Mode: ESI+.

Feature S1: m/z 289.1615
151.0726:54 159.1167:3 165.0882:100 195.0988:60[C7H11N6O+ (C3H10O3 lost)] 227.1248:3
Interpretation: The ion is C10H21N6O4+. Class: Organooxygen compounds. Estimated probability 0.95. It comes off at 4.4 min.

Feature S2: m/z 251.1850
81.0705:6[C6H9+] 89.0603:7[C4H9O2+] 99.0808:8[C6H11O+] 107.0858:7[C8H11+] 110.0604:9 117.0549:88[C5H9O3+] 117.0913:100[C6H13O2+] 119.0858:7[C9H11+] 124.0760:8 135.0807:7[C9H11O+] 138.0913:11 145.1012:10 149.0961:8[C10H13O+] 159.1169:8 163.1116:8[C11H15O+ (CH12O4 lost)] 173.0958:9 175.1119:6 175.1329:10[C9H19O3+ (C3H8O2 lost)] 187.1118:10 188.1068:8 191.1056:13 205.1208:11 206.1174:8 233.1182:12 233.1300:6 233.1542:9 234.1121:9 251.1812:34
Interpretation: Likely formula C12H26O5 ([M+H]+, ion C12H27O5+). A better scan would help confirm this. Estimated probability 0.93. It comes off at 4.6 min.
Possible structures for C12H26O5 [M+H]+ (probability): CC(O)COCC(C)OC(C)COCC(C)O, p=26% | Tetrapropylene glycol, CC(O)COC(C)COC(C)COC(C)CO, p=16% | CC(O)COC(C)COCC(C)OCC(C)O, p=15% | 1-[2-[2-(2-hydroxypropoxy)propoxy]propoxy]propan-2-ol, CC(O)COCC(C)OCC(C)OCC(C)O, p=8% | 3-[3-[3-(3-hydroxypropoxy)propoxy]propoxy]propan-1-ol, OCCCOCCCOCCCOCCCO, p=8% | other, p=27%

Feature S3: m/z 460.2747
87.0446:4 89.0602:36[C4H9O2+ (piece *CCOCCO)] 103.0394:4[C4H7O3+] 103.0757:4 117.0548:100[C5H9O3+] 133.0860:25 161.0808:11[C7H13O4+] 177.1121:6[C8H17O4+ (piece *CCOCCOCCOCCO)] 443.2486:5[C19H39O11+ (NH3 lost)]
Interpretation: Likely COC(=O)COCCOCCOCCOCCOCCOCCOCCOCCO (C19H38O11, [M+NH4]+). Class: Carboxylic acids and derivatives. Estimated probability 0.74. It comes off at 4.6 min.
Possible structures for C19H38O11 [M+NH4]+ (probability): COC(=O)COCCOCCOCCOCCOCCOCCOCCOCCO, p=74% | O=C(O)CCOCCOCCOCCOCCOCCOCCOCCOCCO, p=5% | other, p=21%

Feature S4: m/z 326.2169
83.0498:8[C5H7O+] 89.0603:17[C4H9O2+] 99.0446:8[C5H7O2+] 101.0601:38[C5H9O2+] 103.0395:15[C4H7O3+] 103.0757:59[C5H11O2+] 117.0549:100[C5H9O3+] 124.0761:8 126.0915:11 131.0704:35[C6H11O3+] 133.0859:16 145.1016:8[C11H13+] 147.1019:13[C7H15O3+] 173.0564:9 175.1122:10[C12H15O+] 185.0557:17 203.1066:11 209.1386:72[C9H21O5+] 217.1218:11 227.1075:8 231.1023:9 245.1178:24 263.1284:23 273.1127:25 291.1234:50 291.1592:11 308.1519:21 309.1315:52
Interpretation: Likely formula C14H28O7 ([M+NH4]+, ion C14H32NO7+). Estimated probability 0.78. It comes off at 4.4 min.
Possible structures for C14H28O7 [M+NH4]+ (probability): CCOC(=O)CCOCCOCCOCCOCCOC, p=17% | other, p=83%

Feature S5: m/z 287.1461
81.0705:2[C6H9+] 83.0499:1 85.0653:1[C5H9O+] 91.0395:1[C3H7O3+] 93.0702:1[C7H9+] 95.0861:1[C7H11+] 101.0599:1 107.0858:1 133.1015:1 137.1326:4[C10H17+] 151.0729:5[C7H12NaO2+] 154.0864:1 155.0898:1 161.0708:2 163.0727:20 165.0888:2[C8H14NaO2+] 180.1382:6 181.0838:4[C8H14NaO3+] 193.0836:2 195.0995:3[C9H16NaO3+ (C3H8O3 lost)] 215.1254:29[C9H20NaO4+ (C3H4O2 lost)] 219.1418:1 225.1099:2[C10H18NaO4+ (C2H6O2 lost)] 237.1684:2 255.0770:1 255.1141:2 269.1276:1 287.1460:100[precursor]
Interpretation: Likely formula C12H24O6 ([M+Na]+, ion C12H24NaO6+). Another ion of the same compound would help confirm this. Estimated probability 0.82. It comes off at 4.5 min.

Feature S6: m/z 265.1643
103.0757:19[C5H11O2+] 105.0702:5[C8H9+] 117.0913:7[C6H13O2+] 119.0859:3 120.0810:5 123.0807:4 131.0704:100[C6H11O3+] 135.0804:3 145.1015:4 159.0806:3 159.1167:5 161.0961:4 187.1115:4 201.1272:5 205.1208:5 219.1383:4 229.0970:5 229.1224:5 233.1286:4 247.1074:18 247.1339:7 248.1275:4
Interpretation: Likely formula C12H24O6 ([M+H]+, ion C12H25O6+). Estimated probability 0.73. It comes off at 4.6 min.
Possible structures for C12H24O6 [M+H]+ (probability): 18-Crown-6, C1COCCOCCOCCOCCOCCO1, p=19% | CC(O)COC(C)COC(C)COC(C)C(=O)O (in silico), p=4% | 2-[2-(2-hydroxypropoxy)propoxy]propyl 2-hydroxypropanoate, CC(O)COC(C)COC(C)COC(=O)C(C)O, p=3% | other, p=74%

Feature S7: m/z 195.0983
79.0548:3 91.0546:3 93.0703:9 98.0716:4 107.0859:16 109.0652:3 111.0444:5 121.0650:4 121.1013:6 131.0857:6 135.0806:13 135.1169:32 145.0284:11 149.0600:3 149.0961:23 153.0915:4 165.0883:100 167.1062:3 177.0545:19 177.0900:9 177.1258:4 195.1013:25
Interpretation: Neutral losses: CH2O to 165.0883. It comes off at 4.6 min.

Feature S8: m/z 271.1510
165.0882:100[C6H9N6+] 195.0988:20[C7H11N6O+ (C3H8O2 lost)] 271.1504:4[precursor]
Interpretation: Ion formula probably C10H19N6O3+. Another ion of the same compound would help confirm this. Estimated probability 0.88. It comes off at 4.5 min.

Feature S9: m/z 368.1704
122.0603:18 125.0600:23[C7H9O2+] 127.0391:16[C6H7O3+] 135.0806:17[C9H11O+] 159.1165:16[C12H15+] 168.1017:31[C9H14NO2+] 181.0500:16[C9H9O4+] 195.0653:53[C10H11O4+] 217.1222:17[C14H17O2+] 227.1065:15[C15H15O2+] 241.1223:18[C16H17O2+] 243.1384:14[C16H19O2+] 245.1168:16[C15H17O3+] 255.0835:17 259.1353:16 269.1184:18[C17H17O3+ (CH9NO4 lost)] 273.1132:20[C16H17O4+ (C2H9NO3 lost)] 287.1288:45[C17H19O4+ (CH7NO3 lost)] 305.1399:40 315.1234:41[C18H19O5+ (2 H2O + NH3 lost)] 315.1600:31 333.1345:100[C18H21O6+ (H2O + NH3 lost)] 333.1715:37 350.1631:20 350.2039:14 351.1455:100 351.1814:21 368.1706:42[precursor]
Interpretation: The ion is C18H26NO7+. Estimated probability 1.00. It comes off at 4.7 min.

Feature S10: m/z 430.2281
87.0445:4[C4H7O2+] 89.0602:4[C4H9O2+] 103.0393:47[C4H7O3+] 103.0756:8[C5H11O2+] 117.0548:100[C5H9O3+ (piece *CCOCC(=O)OC)] 133.0859:3 147.0651:5[C6H11O4+] 161.0808:10[C7H13O4+ (piece *CCOCCOCC(=O)OC)] 430.2305:4[precursor]
Interpretation: Likely COC(=O)COCCOCCOCCOCCOCCOCCOCC(=O)O (C17H32O11, [M+NH4]+). Estimated probability 0.74. It comes off at 4.4 min.
Possible structures for C17H32O11 [M+NH4]+ (probability): COC(=O)COCCOCCOCCOCCOCCOCCOCC(=O)O, p=74% | other, p=26%

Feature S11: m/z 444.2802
83.0499:16[C5H7O+] 89.0601:45[C4H9O2+] 95.0497:17[C6H7O+] 99.0446:17[C5H7O2+] 103.0393:19[C4H7O3+] 109.0655:16[C7H9O+] 111.0447:15[C6H7O2+] 117.0548:100[C5H9O3+] 123.0807:15[C8H11O+] 133.0861:38 135.0808:15[C9H11O+] 161.0809:15[C7H13O4+] 167.0708:15[C9H11O3+] 299.1280:15 303.1237:16 317.1391:14 345.1347:22 363.1436:34 373.1277:16 373.1695:22 381.1552:23 391.1321:39 391.1844:26 399.2229:15[C17H35O10+ (C2H7N lost)] 403.1330:22 409.1460:48 409.1894:16 427.1549:36
Interpretation: Likely formula C19H38O10 ([M+NH4]+, ion C19H42NO10+). Class: Carboxylic acids and derivatives. A better scan would help confirm this. Estimated probability 0.89. It comes off at 4.3 min.
Possible structures for C19H38O10 [M+NH4]+ (probability): CCOC(=O)CCOCCOCCOCCOCCOCCOCCOCCO, p=29% | CCOCCOCCOCCOCCOCCOCCOCCOCC(=O)OC, p=18% | other, p=53%

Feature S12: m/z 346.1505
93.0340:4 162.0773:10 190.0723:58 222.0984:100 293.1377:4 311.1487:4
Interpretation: By mass alone: 162.0773 C7H8N5+. Ranked ion formulas (unconfirmed): C16H20N5O4+, score 0.45; C16H28NO3S2+, score 0.41. It comes off at 4.4 min.

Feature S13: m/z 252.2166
85.0653:100[C5H9O+] 93.0703:3 110.0603:3 117.0912:6[C6H13O2+] 124.0758:19 130.0650:4 131.1067:30[C7H15O2+] 141.0546:4 152.0707:5 156.0443:4 206.1171:4 206.1535:4 207.1590:22[C10H23O4+ (C2H7N lost)] 234.1121:3 234.1486:12
Interpretation: Likely formula C12H26O4 ([M+NH4]+, ion C12H30NO4+). A better scan would help confirm this. Estimated probability 0.85. It comes off at 4.6 min.

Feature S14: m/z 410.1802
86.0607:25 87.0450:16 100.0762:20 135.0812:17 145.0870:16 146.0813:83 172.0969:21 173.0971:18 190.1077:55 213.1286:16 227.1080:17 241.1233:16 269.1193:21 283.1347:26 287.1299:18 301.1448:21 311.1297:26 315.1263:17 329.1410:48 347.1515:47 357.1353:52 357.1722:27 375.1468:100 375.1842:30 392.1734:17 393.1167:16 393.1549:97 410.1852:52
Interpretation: The ion is C20H28NO8+. It comes off at 4.7 min.

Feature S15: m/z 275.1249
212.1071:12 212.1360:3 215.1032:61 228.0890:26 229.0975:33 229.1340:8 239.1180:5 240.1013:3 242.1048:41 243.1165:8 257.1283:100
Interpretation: The ion is C14H20NaO4+. Another ion of the same compound would help confirm this. Some main peaks are unassigned, so the spectrum may be mixed. It comes off at 4.7 min.

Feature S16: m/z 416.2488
87.0446:5[C4H7O2+] 89.0602:44[C4H9O2+] 103.0394:8[C4H7O3+] 103.0757:10[C5H11O2+] 117.0549:100[C5H9O3+] 133.0860:30 147.1014:4[C7H15O3+] 161.0809:10[C7H13O4+] 177.1125:8[C8H17O4+] 363.1418:4 381.1537:5 399.2203:8 416.2454:4[precursor]
Interpretation: Tentatively COC(=O)COCCOCCOCCOCCOCCOCCOCCO or a related isomer (C17H34O10, [M+NH4]+). Estimated probability 0.52. It comes off at 4.4 min.
Possible structures for C17H34O10 [M+NH4]+ (probability): COC(=O)COCCOCCOCCOCCOCCOCCOCCO, p=38% | other, p=62%

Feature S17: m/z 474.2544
87.0447:4[C4H7O2+] 89.0602:6[C4H9O2+] 103.0394:52[C4H7O3+] 103.0757:7[C5H11O2+] 113.0603:3 117.0549:100[C5H9O3+ (piece *CCOCC(=O)OC)] 133.0860:6 147.0651:5[C6H11O4+] 161.0808:11[C7H13O4+ (piece *CCOCCOCC(=O)OC)]
Interpretation: Likely COC(=O)COCCOCCOCCOCCOCCOCCOCCOCC(=O)O (C19H36O12, [M+NH4]+). Estimated probability 0.72. It comes off at 4.7 min.
Possible structures for C19H36O12 [M+NH4]+ (probability): COC(=O)COCCOCCOCCOCCOCCOCCOCCOCC(=O)O, p=72% | other, p=28%

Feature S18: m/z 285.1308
83.0496:3[C5H7O+] 85.0653:4[C5H9O+] 93.0702:4[C7H9+] 95.0496:3[C6H7O+] 95.0859:4[C7H11+] 105.0702:3[C8H9+] 107.0859:4[C8H11+] 109.0651:3[C7H9O+] 119.0855:3[C9H11+] 121.1013:3[C9H13+] 123.0807:3[C8H11O+] 133.1012:3 137.0958:3[C9H13O+] 145.1013:3[C11H13+] 147.0803:3[C10H11O+] 161.0960:4[C11H13O+] 165.0907:3[C10H13O2+] 179.1066:3[C11H15O2+] 184.0970:5 185.1003:7 203.1062:3 207.1014:4[C12H15O3+ (H7NaO3 lost)] 213.1096:36[C9H18NaO4+ (C3H4O2 lost)] 221.1165:4 249.1114:3 267.1048:5 267.1790:19 285.1311:100[precursor]
Interpretation: Likely formula C12H22O6 ([M+Na]+, ion C12H22NaO6+). Another ion of the same compound would help confirm this. Estimated probability 0.83. It comes off at 4.6 min.

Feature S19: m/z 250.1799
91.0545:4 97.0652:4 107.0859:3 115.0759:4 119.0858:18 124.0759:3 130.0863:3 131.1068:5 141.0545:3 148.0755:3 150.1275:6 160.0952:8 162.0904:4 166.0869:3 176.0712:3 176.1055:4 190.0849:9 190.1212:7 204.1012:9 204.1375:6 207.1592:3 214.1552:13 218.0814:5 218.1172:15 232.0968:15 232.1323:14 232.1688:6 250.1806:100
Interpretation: Likely formula C15H23NO2 ([M+H]+, ion C15H24NO2+). It comes off at 4.6 min.

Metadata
Source given for the study: environmental samples
MS platform: Q Exactive
Study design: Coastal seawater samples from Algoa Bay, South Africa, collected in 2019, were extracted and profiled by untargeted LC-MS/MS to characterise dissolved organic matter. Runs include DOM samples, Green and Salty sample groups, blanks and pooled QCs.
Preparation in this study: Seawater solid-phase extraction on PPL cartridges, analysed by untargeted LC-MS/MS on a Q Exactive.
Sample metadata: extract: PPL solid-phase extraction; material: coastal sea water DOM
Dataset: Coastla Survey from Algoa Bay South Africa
